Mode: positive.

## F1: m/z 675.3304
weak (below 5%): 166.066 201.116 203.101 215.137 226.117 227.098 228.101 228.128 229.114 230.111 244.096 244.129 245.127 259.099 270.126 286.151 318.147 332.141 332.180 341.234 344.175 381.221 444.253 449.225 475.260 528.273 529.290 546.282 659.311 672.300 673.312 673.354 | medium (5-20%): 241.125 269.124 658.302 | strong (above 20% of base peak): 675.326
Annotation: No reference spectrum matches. Ranked ion formulas (unconfirmed): C31H51N2O14+ (95% of fragment height); C26H51N4O16+ (95% of fragment height). Losses from the precursor: NH3 to 658.302. Eluted at 56 s.

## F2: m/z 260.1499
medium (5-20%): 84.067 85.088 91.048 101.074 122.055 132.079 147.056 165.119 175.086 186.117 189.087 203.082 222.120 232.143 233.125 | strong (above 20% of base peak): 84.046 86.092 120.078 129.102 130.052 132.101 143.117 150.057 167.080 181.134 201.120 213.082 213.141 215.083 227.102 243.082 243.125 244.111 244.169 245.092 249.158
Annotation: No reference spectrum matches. No confident formula. Losses from the precursor: NH3 to 243.125. Eluted at 93 s.

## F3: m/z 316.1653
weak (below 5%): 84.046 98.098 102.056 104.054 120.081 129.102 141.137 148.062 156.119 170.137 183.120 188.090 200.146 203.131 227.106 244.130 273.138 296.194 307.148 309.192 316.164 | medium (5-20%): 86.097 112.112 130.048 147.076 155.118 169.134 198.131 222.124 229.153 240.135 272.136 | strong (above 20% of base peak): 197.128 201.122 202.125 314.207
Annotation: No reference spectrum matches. No confident formula. Fragments with one fitting formula: 112.112 C7H14N+, 86.097 C5H12N+. Eluted at 137 s.

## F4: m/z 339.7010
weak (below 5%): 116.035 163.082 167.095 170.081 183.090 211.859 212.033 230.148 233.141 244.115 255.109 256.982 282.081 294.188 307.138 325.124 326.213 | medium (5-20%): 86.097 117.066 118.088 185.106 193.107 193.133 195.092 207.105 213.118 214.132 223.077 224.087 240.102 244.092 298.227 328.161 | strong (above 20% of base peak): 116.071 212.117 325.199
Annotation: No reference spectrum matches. No confident formula. Fragments with one fitting formula: 116.071 C5H10NO2+, 86.097 C5H12N+. Eluted at 225 s.

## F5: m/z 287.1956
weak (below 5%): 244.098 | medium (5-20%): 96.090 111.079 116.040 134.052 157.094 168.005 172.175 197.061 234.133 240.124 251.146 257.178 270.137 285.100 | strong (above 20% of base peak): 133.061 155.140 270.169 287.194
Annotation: Best ion formula, uncertain: C14H27N2O4+. Eluted at 255 s.

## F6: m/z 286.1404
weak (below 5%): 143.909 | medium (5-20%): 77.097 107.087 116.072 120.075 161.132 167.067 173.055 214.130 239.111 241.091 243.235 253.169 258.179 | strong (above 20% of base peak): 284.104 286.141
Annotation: Best ion formula, uncertain: C12H20N3O5+. This scan alone may not settle the call. Eluted at 258 s.

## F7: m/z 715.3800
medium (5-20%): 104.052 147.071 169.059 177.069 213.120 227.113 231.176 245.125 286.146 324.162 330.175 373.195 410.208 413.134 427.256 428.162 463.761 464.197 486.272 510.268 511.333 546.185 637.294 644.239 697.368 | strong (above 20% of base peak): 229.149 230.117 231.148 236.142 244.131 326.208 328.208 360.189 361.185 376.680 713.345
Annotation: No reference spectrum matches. Ranked ion formulas (unconfirmed): C38H55N2O11+ (90% of fragment height). Losses from the precursor: H2O to 697.368. Eluted at 266 s.

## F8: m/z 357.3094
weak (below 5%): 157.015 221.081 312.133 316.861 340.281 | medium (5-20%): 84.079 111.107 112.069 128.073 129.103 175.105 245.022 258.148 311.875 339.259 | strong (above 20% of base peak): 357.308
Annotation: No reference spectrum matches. No confident formula. Losses from the precursor: NH3 to 340.281. Fragments with one fitting formula: 84.079 C5H10N+. Often a marker: 84.079 (lysine or pipecolate immonium); isomers are possible. Eluted at 304 s.

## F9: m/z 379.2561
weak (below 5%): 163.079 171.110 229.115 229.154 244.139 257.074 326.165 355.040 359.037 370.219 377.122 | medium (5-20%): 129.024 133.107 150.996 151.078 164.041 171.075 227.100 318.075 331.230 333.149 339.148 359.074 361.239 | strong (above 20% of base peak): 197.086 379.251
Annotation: Ion formula C19H36N2NaO4+; adduct and structure open. This ion alone may not settle the call. Eluted at 307 s.

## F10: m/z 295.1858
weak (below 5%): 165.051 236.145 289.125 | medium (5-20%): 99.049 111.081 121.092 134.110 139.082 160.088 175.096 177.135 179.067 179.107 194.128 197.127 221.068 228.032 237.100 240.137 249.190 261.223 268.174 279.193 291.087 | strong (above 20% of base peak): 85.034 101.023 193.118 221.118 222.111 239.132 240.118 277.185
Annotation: Ion formula C17H27O4+; adduct and structure open. This scan alone may not settle the call. Eluted at 308 s.

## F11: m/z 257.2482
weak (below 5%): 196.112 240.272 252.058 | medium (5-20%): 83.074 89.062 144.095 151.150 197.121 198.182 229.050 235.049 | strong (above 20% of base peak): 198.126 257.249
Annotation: Best ion formula, uncertain: C16H33O2+. This scan alone may not settle the call. Eluted at 320 s.

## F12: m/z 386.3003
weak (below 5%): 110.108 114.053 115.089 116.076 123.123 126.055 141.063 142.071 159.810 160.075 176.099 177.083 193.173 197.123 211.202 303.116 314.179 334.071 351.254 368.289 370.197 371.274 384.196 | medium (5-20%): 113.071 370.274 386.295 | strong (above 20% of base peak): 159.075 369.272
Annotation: [M+H]+ of C20H39N3O4; a weak lead is Citrulline-C14:0, CCCCCCCCCCCCCC(=O)NC(CCCNC(N)=O)C(=O)O or something close to it. The candidate was generated in silico. Eluted at 333 s.
Candidates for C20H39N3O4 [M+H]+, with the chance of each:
- Citrulline-C14:0, CCCCCCCCCCCCCC(=O)NC(CCCNC(N)=O)C(=O)O (in silico), p=0.53
- other, p=0.47

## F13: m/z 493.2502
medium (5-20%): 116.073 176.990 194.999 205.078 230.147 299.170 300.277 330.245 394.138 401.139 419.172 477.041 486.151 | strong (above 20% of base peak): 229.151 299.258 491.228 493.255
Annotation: Best ion formula, uncertain: C21H43NaO9P+. This ion alone may not settle the call. Eluted at 336 s.

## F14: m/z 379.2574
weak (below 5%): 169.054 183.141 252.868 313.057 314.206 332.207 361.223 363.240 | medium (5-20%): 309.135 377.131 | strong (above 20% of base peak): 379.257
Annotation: Ion formula C19H36N2NaO4+; adduct and structure open. This ion alone may not settle the call. Eluted at 336 s.

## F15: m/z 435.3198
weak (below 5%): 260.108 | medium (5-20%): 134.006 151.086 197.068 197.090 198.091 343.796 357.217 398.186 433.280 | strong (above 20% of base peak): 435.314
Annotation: Ion formula C23H44N2NaO4+; adduct and structure open. This ion alone may not settle the call. Eluted at 385 s.

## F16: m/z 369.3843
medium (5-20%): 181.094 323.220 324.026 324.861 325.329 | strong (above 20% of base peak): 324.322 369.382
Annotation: Ion C23H49N2O+, likely [M+H]+ of C23H48N2O; structure open. Eluted at 411 s.
Candidates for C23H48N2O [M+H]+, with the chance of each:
- Stearamidopropyl dimethylamine, CCCCCCCCCCCCCCCCCC(=O)NCCCN(C)C, p=0.49
- N-[3-(dimethylamino)propyl]-16-methylheptadecanamide, CC(C)CCCCCCCCCCCCCCC(=O)NCCCN(C)C, p=0.05
- other, p=0.46

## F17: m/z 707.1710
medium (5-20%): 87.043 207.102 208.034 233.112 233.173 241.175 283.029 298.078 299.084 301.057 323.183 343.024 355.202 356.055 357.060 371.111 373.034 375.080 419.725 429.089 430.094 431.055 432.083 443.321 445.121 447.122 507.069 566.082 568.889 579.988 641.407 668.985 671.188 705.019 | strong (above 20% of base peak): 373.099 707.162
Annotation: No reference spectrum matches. Ranked ion formulas (unconfirmed): C39H31O13+ (86% of fragment height). Fragments with one fitting formula: 87.043 C4H7O2+. Eluted at 522 s.

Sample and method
Organism or sample type: Staphylococcus epidermidis
MS platform: maXis
Run details: medium: Tryptic Soy Broth; material: bacterial culture supernatant extract; extract: methanol; setting: healthy human skin isolate
Study: Staphylococcus healthy skin isolates
